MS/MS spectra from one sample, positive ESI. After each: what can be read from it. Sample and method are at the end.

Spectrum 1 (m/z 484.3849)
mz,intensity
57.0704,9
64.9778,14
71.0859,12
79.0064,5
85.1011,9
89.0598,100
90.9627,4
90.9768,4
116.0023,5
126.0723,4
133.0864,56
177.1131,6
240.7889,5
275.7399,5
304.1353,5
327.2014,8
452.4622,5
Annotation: [M+NH4]+ of C24H50O8; a weak lead is CCCCCCCCCCOCCOCCOCCOCCOCCOCCOCCO or something close to it. Likely class: Organooxygen compounds. RT = 6.3 min.
Candidates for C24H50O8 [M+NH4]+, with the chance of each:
  CCCCCCCCCCOCCOCCOCCOCCOCCOCCOCCO (0.67)
  not listed (0.33)
Fragment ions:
  m/z 327.2014 C14H31O8+
  m/z 177.1131 C8H17O4+
  m/z 133.0864 C6H13O3+
  m/z 89.0598 C4H9O2+
  m/z 85.1011 C6H13+
  m/z 71.0859 C5H11+
  m/z 57.0704 C4H9+

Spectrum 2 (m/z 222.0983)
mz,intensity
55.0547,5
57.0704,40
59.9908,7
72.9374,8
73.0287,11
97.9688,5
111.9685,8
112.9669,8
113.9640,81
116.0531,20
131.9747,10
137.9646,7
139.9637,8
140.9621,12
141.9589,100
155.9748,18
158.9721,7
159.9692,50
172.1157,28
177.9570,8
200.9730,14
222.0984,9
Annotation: Ion C9H20NOS2+, likely [M+H]+ of C9H19NOS2; structure open. Some main peaks are unassigned, so the spectrum may be mixed. RT = 6.3 min

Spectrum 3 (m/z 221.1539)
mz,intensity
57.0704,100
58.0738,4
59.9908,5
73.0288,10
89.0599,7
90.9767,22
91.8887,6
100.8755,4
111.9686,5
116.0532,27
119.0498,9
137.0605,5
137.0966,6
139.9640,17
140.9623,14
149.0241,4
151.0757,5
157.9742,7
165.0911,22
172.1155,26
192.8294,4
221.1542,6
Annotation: Ion C14H21O2+, likely [M+H]+ of C14H20O2; structure open. RT = 6.3 min.
Fragment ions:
  m/z 221.1542 precursor
  m/z 165.0911 C10H13O2+ loss of C4H8
  m/z 151.0757 C9H11O2+ loss of C5H10
  m/z 137.0966 C9H13O+ loss of C5H8O
  m/z 137.0605 C8H9O2+ loss of C6H12
  m/z 119.0498 C8H7O+
  m/z 73.0288 C3H5O2+
  m/z 57.0704 C4H9+

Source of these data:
Instrument: Q Exactive
Study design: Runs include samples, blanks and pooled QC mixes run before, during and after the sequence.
Dataset: Laboratory UC Berkeley Metabolomics
MassIVE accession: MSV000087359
